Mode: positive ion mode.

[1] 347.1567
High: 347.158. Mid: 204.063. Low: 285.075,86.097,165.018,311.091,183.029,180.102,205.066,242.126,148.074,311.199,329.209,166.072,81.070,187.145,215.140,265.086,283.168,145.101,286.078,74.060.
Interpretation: Small ions: 145.101 C11H13+, 86.097 C5H12N+, 81.070 C6H9+, 74.060 C3H8NO+. Often a marker: 86.097 (leucine or isoleucine immonium); isomers are possible. RT = 141 s

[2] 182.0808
High: 164.071 [C9H10NO2+ (H2O lost)],136.076 [C8H10NO+ (CH2O2 lost)],113.964. Mid: 131.974,111.044 [C6H7O2+ (C3H5NO lost)],141.959,153.091,159.969,107.086 [C8H11+ (CHNO3 lost)],165.074,97.028 [C5H5O2+ (C4H7NO lost)],83.049 [C5H7O+ (C4H5NO2 lost)]. Low: 72.937,137.079,93.070 [C7H9+ (C2H3NO3 lost)],79.054 [C6H7+ (C3H5NO3 lost)],105.034 [C7H5O+ (C2H7NO2 lost)],129.055 [C6H9O3+ (C3H3N lost)],137.096,135.080,81.070 [C6H9+ (C3H3NO3 lost)],67.055.
Interpretation: Ion C9H12NO3+, likely [M+H]+ of C9H11NO3; structure open. (p = 0.87). RT = 141 s

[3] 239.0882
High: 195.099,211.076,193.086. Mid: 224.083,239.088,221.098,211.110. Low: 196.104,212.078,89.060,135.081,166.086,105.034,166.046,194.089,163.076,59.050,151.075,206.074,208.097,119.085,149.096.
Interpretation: Best ion formula, uncertain: C10H16NaO5+. A better scan would help confirm this. RT = 142 s

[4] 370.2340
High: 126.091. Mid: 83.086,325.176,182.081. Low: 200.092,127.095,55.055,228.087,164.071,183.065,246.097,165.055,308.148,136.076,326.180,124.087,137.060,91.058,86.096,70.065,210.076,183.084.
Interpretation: Losses from the precursor: C2H7N to 325.176. Small ions: 83.086 C6H11+, 55.055 C4H7+. Formula candidates: C18H32N3O5+, score 0.22. RT = 144 s

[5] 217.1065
High: 111.044 [C6H7O2+ (C4H10O3 lost)],155.070 [C8H11O3+ (C2H6O2 lost)],173.081 [C8H13O4+ (C2H4O lost)],217.107 [precursor],181.086 [C10H13O3+ (2 H2O lost)],153.091 [C9H13O2+ (CH2O2 + H2O lost)]. Mid: 107.086 [C8H11+ (C2H6O5 lost)],129.055 [C6H9O3+ (C4H8O2 lost)],101.060 [C5H9O2+ (C5H8O3 lost)],124.076,83.049 [C5H7O+ (C5H10O4 lost)],198.113,129.070,55.055 [C4H7+ (C6H10O5 lost)],199.096 [C10H15O4+ (H2O lost)],194.944,100.039,125.096 [C8H13O+ (C2H4O4 lost)],83.086 [C6H11+ (C4H6O5 lost)]. Low: 89.060 [C4H9O2+ (C6H8O3 lost)],157.026,156.073.
Interpretation: Ion C10H17O5+, likely [M+H]+ of C10H16O5; structure open. (p = 0.84). RT = 144 s

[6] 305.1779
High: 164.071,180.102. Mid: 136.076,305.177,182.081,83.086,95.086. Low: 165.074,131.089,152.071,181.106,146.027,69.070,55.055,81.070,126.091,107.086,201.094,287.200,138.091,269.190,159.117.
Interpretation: Small ions: 159.117 C12H15+, 107.086 C8H11+, 95.086 C7H11+, 83.086 C6H11+, 81.070 C6H9+, 69.070 C5H9+, 55.055 C4H7+. RT = 144 s

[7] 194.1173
High: 194.118 [precursor]. Mid: 135.044 [C8H7O2+ (C3H9N lost)],166.123 [C10H16NO+ (CO lost)],177.055,58.066 [C3H8N+ (C8H8O2 lost)],138.128 [C9H16N+ (C2O2 lost)],109.959. Low: 107.960,145.028,98.060 [C5H8NO+ (C6H8O lost)],149.096 [C10H13O+ (CH3NO lost)],97.101 [C7H13+ (C4H3NO2 lost)],133.101 [C10H13+ (CH3NO2 lost)],121.101,124.112 [C8H14N+ (C3H2O2 lost)],93.070 [C7H9+ (C4H7NO2 lost)],107.086 [C8H11+ (C3H5NO2 lost)],152.107 [C9H14NO+ (C2H2O lost)],55.055 [C4H7+ (C7H9NO2 lost)],136.047,153.091 [C9H13O2+ (C2H3N lost)],81.070 [C6H9+ (C5H7NO2 lost)].
Interpretation: Composition C11H16NO2+; not identified further. A better scan would help confirm this. (p = 0.93). RT = 144 s

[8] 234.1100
High: 217.098,181.086 [C10H13O3+ (CH4NNa lost)],191.082,234.109 [precursor],199.096,111.044 [C6H7O2+ (C5H10NNaO lost)],179.107 [C11H15O2+ (H2NNaO lost)]. Mid: 107.086 [C8H11+ (C3H6NNaO3 lost)],57.070 [C4H9+ (C7H8NNaO3 lost)],133.101 [C10H13+ (CH4NNaO3 lost)],180.081,95.086 [C7H11+ (C4H6NNaO3 lost)],109.101 [C8H13+ (C3H4NNaO3 lost)],153.091 [C9H13O2+ (C2H4NNaO lost)],189.126,175.112,93.070 [C7H9+ (C4H8NNaO3 lost)],145.101 [C11H13+ (H4NNaO3 lost)],119.085 [C9H11+ (C2H6NNaO3 lost)],129.055 [C6H9O3+ (C5H8NNa lost)],215.107,56.965.
Interpretation: Composition C11H17NNaO3+; not identified further. This ion alone may not settle the call. (p = 0.93). RT = 145 s

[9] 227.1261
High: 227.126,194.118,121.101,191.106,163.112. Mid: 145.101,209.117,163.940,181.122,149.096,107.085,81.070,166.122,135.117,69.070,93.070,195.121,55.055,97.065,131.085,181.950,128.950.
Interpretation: Small ions: 135.117 C10H15+, 107.085 C8H11+, 93.070 C7H9+, 81.070 C6H9+, 69.070 C5H9+, 55.055 C4H7+. RT = 145 s

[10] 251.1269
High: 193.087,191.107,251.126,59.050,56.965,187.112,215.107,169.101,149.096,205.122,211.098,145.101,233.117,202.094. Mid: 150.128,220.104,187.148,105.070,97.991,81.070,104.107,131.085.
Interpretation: Losses from the precursor: 2 H2O to 215.107, CH2O2 to 205.122, C2H4O2 to 191.107, CH2O2 + H2O to 187.112. Small ions: 145.101 C11H13+, 131.085 C10H11+, 105.070 C8H9+, 104.107 C5H14NO+, 81.070 C6H9+, 59.050 C3H7O+. Often a marker: 104.107 (choline); isomers are possible. RT = 145 s

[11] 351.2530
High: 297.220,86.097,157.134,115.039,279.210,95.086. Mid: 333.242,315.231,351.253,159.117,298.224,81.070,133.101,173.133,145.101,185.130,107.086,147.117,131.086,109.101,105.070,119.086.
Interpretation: Losses from the precursor: H2O to 333.242, 2 H2O to 315.231, 3 H2O to 297.220. Small ions: 173.133 C13H17+, 159.117 C12H15+, 147.117 C11H15+, 145.101 C11H13+, 133.101 C10H13+, 131.086 C10H11+, 119.086 C9H11+, 115.039 C5H7O3+, 109.101 C8H13+, 107.086 C8H11+, 105.070 C8H9+, 95.086 C7H11+, 86.097 C5H12N+, 81.070 C6H9+. Often a marker: 86.097 (leucine or isoleucine immonium); isomers are possible. RT = 145 s

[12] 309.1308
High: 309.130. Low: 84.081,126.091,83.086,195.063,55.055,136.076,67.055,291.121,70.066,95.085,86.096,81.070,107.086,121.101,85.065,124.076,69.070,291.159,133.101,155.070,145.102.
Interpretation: Losses from the precursor: H2O to 291.121. Small ions: 145.102 C11H13+, 133.101 C10H13+, 107.086 C8H11+, 95.085 C7H11+, 86.096 C5H12N+, 84.081 C5H10N+, 83.086 C6H11+, 81.070 C6H9+, 70.066 C4H8N+, 69.070 C5H9+, 67.055 C5H7+, 55.055 C4H7+. Often a marker: 86.096 (leucine or isoleucine immonium), 84.081 (lysine or pipecolate immonium), 70.066 (proline immonium); isomers are possible. RT = 146 s

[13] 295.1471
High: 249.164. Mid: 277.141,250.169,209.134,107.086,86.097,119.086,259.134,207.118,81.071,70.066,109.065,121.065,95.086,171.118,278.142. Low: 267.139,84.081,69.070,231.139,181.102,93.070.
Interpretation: Small ions: 171.118 C13H15+, 121.065 C8H9O+, 119.086 C9H11+, 109.065 C7H9O+, 107.086 C8H11+, 95.086 C7H11+, 93.070 C7H9+, 86.097 C5H12N+, 84.081 C5H10N+, 81.071 C6H9+, 70.066 C4H8N+, 69.070 C5H9+. RT = 146 s

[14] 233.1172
High: 215.127,133.101 [C10H13+ (C4H4O3 lost)],151.112 [C10H15O+ (C4H2O2 lost)]. Mid: 109.101 [C8H13+ (C6H4O3 lost)],215.107 [C14H15O2+ (H2O lost)],233.117 [precursor],179.107 [C11H15O2+ (C3H2O lost)],217.107,187.112 [C13H15O+ (CH2O2 lost)],161.096 [C11H13O+ (C3H4O2 lost)],91.054 [C7H7+ (C7H10O3 lost)],107.086 [C8H11+ (C6H6O3 lost)],216.130,169.101 [C13H13+ (CH2O2 + H2O lost)],105.070 [C8H9+ (C6H8O3 lost)]. Low: 197.117,134.104,143.086 [C11H11+ (C3H6O3 lost)],81.070 [C6H9+ (C8H8O3 lost)],131.086 [C10H11+ (C4H6O3 lost)],119.086 [C9H11+ (C5H6O3 lost)],67.055 [C5H7+ (C9H10O3 lost)].
Interpretation: Composition C14H17O3+; not identified further. (p = 0.99). RT = 146 s

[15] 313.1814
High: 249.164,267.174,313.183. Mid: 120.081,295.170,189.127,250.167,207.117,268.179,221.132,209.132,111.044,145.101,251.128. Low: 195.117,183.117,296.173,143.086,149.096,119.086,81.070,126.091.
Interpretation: Losses from the precursor: H2O to 295.170. Small ions: 145.101 C11H13+, 143.086 C11H11+, 119.086 C9H11+, 81.070 C6H9+. RT = 146 s

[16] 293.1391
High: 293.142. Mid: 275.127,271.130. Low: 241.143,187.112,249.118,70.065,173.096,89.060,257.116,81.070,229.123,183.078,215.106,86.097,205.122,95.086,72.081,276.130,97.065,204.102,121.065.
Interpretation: Losses from the precursor: CH2O2 + H2O to 229.123. Small ions: 95.086 C7H11+, 89.060 C4H9O2+, 86.097 C5H12N+, 81.070 C6H9+, 72.081 C4H10N+, 70.065 C4H8N+. Often a marker: 89.060 (polyethylene glycol unit), 86.097 (leucine or isoleucine immonium), 70.065 (proline immonium); isomers are possible. RT = 147 s

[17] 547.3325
High: 89.060 [C4H9O2+ from *CCOCCO],133.086 [C6H13O3+ from *CCOCCOCCO]. Mid: 177.112 [C8H17O4+ from *CCOCCOCCOCCO],87.044 [C4H7O2+]. Low: 90.063,131.070,134.089,447.346,107.071,73.065,175.097,221.138,117.091.
Interpretation: Likely dodecaethylene glycol, OCCOCCOCCOCCOCCOCCOCCOCCOCCOCCOCCOCCO (C24H50O13, [M+H]+). Class: Organooxygen compounds. (p = 0.84). RT = 148 s.
Possible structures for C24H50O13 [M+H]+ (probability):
dodecaethylene glycol, OCCOCCOCCOCCOCCOCCOCCOCCOCCOCCOCCOCCO: 84%
not listed: 16%

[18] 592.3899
High: 89.060 [C4H9O2+],133.086 [C6H13O3+]. Mid: 177.112 [C8H17O4+]. Low: 87.044 [C4H7O2+],131.070 [C6H11O3+],90.063,134.089,547.333,447.347,592.393 [precursor],175.097,221.138,86.097,73.065,548.337,70.065.
Interpretation: Ion C26H58NO13+, likely [M+NH4]+ of C26H54O13; structure open. Class: Organooxygen compounds. (p = 0.77). RT = 148 s.
Possible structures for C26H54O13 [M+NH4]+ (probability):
CCOCCOCCOCCOCCOCCOCCOCCOCCOCCOCCOCCOCCO: 43%
OCCOCCOCCOCCOCCOCCCCOCCOCCOCCOCCOCCOCCO: 5%
not listed: 52%

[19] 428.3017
High: 365.232 [C21H33O5+ (C2H9NO lost)]. Mid: 366.236,311.200 [C21H27O2+ (C2H15NO4 lost)],347.222 [C21H31O4+ (C2H11NO2 lost)],329.211 [C21H29O3+ (C2H13NO3 lost)]. Low: 257.190,312.203,293.189,72.081,251.179,239.180,330.215,283.205,348.227,265.195,81.070,145.101,157.102,159.117,70.065,229.156,107.085.
Interpretation: Best ion formula, uncertain: C23H42NO6+. (p = 0.64). RT = 148 s

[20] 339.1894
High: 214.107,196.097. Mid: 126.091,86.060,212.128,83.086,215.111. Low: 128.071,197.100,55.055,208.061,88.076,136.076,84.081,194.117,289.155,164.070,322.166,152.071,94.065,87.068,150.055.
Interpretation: Formula candidates: C17H27N2O5+, score 0.78; C15H28N2NaO5+, score 0.10. The first would be C17H26N2O5 as [M+H]+. Assuming C17H27N2O5+: assigned ions: 289.155 C16H21N2O3+, 214.107 C10H16NO4+, 212.128 C11H18NO3+, 208.061 C10H10NO4+, 196.097 C10H14NO3+, 194.117 C11H16NO2+, 164.070 C9H10NO2+, 136.076 C8H10NO+, 128.071 C6H10NO2+, 126.091 C7H12NO+, 88.076 C4H10NO+, 86.060 C4H8NO+, 84.081 C5H10N+, 83.086 C6H11+, 55.055 C4H7+. RT = 149 s

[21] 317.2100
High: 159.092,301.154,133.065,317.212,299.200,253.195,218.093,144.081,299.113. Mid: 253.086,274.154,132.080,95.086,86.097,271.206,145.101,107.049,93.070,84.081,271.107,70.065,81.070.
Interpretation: Losses from the precursor: H2O to 299.200, CH2O2 to 271.206, CH2O2 + H2O to 253.195. Small ions: 145.101 C11H13+, 95.086 C7H11+, 93.070 C7H9+, 86.097 C5H12N+, 84.081 C5H10N+, 81.070 C6H9+, 70.065 C4H8N+. Often a marker: 86.097 (leucine or isoleucine immonium), 84.081 (lysine or pipecolate immonium), 70.065 (proline immonium); isomers are possible. RT = 150 s

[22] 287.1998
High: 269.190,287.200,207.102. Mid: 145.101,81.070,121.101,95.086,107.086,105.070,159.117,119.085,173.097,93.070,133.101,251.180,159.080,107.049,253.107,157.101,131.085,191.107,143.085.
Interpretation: Losses from the precursor: H2O to 269.190, 2 H2O to 251.180. Small ions: 159.117 C12H15+, 157.101 C12H13+, 145.101 C11H13+, 143.085 C11H11+, 133.101 C10H13+, 131.085 C10H11+, 119.085 C9H11+, 107.086 C8H11+, 105.070 C8H9+, 95.086 C7H11+, 93.070 C7H9+, 81.070 C6H9+. RT = 151 s

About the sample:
Sample origin: Rattus norvegicus
Instrument: Q Exactive
Run details: material: feces
Study: ONR RatStudy
